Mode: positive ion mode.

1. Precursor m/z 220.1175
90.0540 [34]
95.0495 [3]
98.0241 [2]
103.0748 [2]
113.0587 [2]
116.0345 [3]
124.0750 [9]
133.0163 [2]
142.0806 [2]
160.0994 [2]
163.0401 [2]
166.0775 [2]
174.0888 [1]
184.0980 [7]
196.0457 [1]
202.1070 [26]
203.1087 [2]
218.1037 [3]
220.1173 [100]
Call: [M+H]+ of C9H17NO5, probably pantothenic acid, CC(C)(CO)C(O)C(=O)NCCC(=O)O. Likely class: Organooxygen compounds. A better scan would help confirm this. It comes off at 53 s.
Structure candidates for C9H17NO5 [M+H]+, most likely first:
0.87 pantothenic acid, CC(C)(CO)C(O)C(=O)NCCC(=O)O
0.13 something else
Assigned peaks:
90.0540: C3H8NO2+
103.0748: C5H11O2+
113.0587: C6H9O2+
124.0750: C7H10NO+ (C2H8O4 lost)
202.1070: C9H16NO4+ (H2O lost)
220.1173: C9H18NO5+ precursor

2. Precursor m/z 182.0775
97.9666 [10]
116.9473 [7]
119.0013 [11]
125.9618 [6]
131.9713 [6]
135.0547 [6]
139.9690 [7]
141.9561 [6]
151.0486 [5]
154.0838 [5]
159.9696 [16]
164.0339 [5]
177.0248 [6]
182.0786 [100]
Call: Best ion formula, uncertain: C7H13NNaO3+. A better scan would help confirm this. It comes off at 45 s.

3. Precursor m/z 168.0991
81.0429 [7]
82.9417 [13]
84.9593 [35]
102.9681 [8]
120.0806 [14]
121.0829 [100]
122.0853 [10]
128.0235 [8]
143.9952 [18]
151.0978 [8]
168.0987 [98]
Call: Best ion formula, uncertain: C7H15NNaO2+. This ion alone may not settle the call. Some main peaks are unassigned, so the spectrum may be mixed. It comes off at 45 s.

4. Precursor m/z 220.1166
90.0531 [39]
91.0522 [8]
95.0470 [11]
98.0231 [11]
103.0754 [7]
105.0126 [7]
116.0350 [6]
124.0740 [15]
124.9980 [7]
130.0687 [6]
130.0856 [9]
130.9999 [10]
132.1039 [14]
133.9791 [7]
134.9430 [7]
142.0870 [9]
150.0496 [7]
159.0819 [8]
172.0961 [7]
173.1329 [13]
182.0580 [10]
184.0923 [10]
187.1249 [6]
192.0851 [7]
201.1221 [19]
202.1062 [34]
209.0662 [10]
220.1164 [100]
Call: Best ion formula, uncertain: C9H18NO5+. It comes off at 47 s.

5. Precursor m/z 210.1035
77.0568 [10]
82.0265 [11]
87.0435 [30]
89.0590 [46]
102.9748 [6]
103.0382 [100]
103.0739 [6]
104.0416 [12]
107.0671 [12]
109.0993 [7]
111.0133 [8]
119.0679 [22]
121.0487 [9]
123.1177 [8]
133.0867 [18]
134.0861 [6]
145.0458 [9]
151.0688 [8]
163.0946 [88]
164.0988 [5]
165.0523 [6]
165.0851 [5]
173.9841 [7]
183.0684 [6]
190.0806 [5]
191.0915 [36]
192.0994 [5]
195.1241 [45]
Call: Unknown. It comes off at 51 s.

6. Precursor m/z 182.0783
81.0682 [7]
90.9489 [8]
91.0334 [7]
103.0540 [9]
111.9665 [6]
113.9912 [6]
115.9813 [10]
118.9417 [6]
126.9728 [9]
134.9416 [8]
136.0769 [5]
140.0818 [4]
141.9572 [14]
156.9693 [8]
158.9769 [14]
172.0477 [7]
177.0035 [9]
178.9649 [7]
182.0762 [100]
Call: Best ion formula, uncertain: C7H13NNaO3+. A better scan would help confirm this. It comes off at 46 s.

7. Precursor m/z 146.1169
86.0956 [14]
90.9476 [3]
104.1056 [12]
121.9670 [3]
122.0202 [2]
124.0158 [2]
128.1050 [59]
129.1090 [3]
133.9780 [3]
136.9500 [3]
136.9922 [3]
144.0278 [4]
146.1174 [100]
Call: Best ion formula, uncertain: C7H16NO2+. A better scan would help confirm this. It comes off at 47 s.
Assigned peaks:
86.0956: C5H12N+ (C2H4O2 lost)
104.1056: C5H14NO+ (C2H2O lost)
128.1050: C7H14NO+ (H2O lost)
146.1174: C7H16NO2+ precursor

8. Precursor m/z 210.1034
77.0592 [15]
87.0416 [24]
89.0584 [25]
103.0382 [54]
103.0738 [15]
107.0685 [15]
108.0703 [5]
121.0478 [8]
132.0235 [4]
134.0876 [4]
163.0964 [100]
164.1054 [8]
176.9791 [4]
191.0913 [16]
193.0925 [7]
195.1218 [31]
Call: No annotation. It comes off at 52 s.

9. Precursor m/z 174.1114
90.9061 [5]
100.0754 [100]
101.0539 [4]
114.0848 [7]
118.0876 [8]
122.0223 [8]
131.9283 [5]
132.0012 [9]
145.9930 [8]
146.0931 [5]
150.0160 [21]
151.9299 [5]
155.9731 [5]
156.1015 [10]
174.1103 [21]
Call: Likely formula C8H15NO3 ([M+H]+, ion C8H16NO3+). A better scan would help confirm this. It comes off at 81 s.
Assigned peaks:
100.0754: C5H10NO+ (C3H6O2 lost)
156.1015: C8H14NO2+ (H2O lost)
174.1103: C8H16NO3+ precursor

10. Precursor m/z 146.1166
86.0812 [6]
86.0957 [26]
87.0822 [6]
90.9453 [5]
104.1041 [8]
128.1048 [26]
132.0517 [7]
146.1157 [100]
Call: The ion is C7H16NO2+. A better scan would help confirm this. It comes off at 45 s.

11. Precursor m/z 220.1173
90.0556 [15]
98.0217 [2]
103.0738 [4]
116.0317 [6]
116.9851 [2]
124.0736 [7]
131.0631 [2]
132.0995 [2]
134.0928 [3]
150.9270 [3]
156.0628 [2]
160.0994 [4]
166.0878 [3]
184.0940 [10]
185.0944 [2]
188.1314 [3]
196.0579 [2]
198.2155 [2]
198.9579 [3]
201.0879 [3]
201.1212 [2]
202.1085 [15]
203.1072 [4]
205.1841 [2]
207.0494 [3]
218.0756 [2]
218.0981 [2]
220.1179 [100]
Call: The ion is C9H18NO5+. A better scan would help confirm this. It comes off at 48 s.

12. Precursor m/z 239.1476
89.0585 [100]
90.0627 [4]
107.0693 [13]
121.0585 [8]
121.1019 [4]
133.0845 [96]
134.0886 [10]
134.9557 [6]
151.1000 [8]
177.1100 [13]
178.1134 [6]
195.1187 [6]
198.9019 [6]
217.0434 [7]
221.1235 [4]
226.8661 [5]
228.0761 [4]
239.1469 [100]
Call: [M+H]+ of C10H22O6, probably pentaethylene glycol, OCCOCCOCCOCCOCCO. Likely class: Organooxygen compounds. A better scan would help confirm this. It comes off at 103 s.
Structure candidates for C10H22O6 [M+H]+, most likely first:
0.86 pentaethylene glycol, OCCOCCOCCOCCOCCO
0.14 something else
Assigned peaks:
89.0585: C4H9O2+
107.0693: C4H11O3+
133.0845: C6H13O3+
177.1100: C8H17O4+ (C2H6O2 lost)
239.1469: C10H23O6+ precursor

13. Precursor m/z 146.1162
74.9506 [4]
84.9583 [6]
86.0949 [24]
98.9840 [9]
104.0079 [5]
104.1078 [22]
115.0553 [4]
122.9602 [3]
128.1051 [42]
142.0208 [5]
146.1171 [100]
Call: Mass differences fit H2O to 128.1051, C2H4O2 to 86.0949. Small ions: 86.0949 C5H12N+. Possible markers: 86.0949 (leucine or isoleucine immonium). It comes off at 48 s.

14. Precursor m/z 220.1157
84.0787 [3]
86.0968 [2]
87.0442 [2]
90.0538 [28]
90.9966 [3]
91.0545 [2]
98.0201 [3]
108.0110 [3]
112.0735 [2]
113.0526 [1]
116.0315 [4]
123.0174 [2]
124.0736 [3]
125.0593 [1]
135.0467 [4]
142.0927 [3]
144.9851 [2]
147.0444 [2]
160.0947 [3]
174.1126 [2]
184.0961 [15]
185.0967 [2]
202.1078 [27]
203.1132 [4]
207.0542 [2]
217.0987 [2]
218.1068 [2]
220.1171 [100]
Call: Small ions: 90.0538 C3H8NO2+. It comes off at 54 s.

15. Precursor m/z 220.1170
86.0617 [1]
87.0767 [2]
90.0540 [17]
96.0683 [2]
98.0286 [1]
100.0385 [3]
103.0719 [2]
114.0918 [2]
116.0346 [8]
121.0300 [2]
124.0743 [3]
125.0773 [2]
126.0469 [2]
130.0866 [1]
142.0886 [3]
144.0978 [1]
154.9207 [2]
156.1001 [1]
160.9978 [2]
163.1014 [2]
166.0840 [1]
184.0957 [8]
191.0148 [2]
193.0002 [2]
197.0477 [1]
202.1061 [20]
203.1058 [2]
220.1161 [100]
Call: [M+H]+ of C9H17NO5, probably pantothenic acid, CC(C)(CO)C(O)C(=O)NCCC(=O)O. Likely class: Organooxygen compounds. A better scan would help confirm this. It comes off at 49 s.
Structure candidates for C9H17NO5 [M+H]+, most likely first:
0.85 pantothenic acid, CC(C)(CO)C(O)C(=O)NCCC(=O)O
0.15 something else
Assigned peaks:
90.0540: C3H8NO2+
100.0385: C4H6NO2+
124.0743: C7H10NO+ (C2H8O4 lost)
156.1001: C8H14NO2+ (CH2O2 + H2O lost)
166.0840: C9H12NO2+ (3 H2O lost)
184.0957: C9H14NO3+ (2 H2O lost)
202.1061: C9H16NO4+ (H2O lost)
220.1161: C9H18NO5+ precursor

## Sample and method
Source: Homo sapiens
Acquired on: maXis
Study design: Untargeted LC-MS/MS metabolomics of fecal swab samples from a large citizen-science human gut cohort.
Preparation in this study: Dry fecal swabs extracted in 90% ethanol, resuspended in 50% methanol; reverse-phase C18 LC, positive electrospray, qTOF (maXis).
Material: feces
Extract: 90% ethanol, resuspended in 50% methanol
Data set: AmericanGut3K dataset
Repository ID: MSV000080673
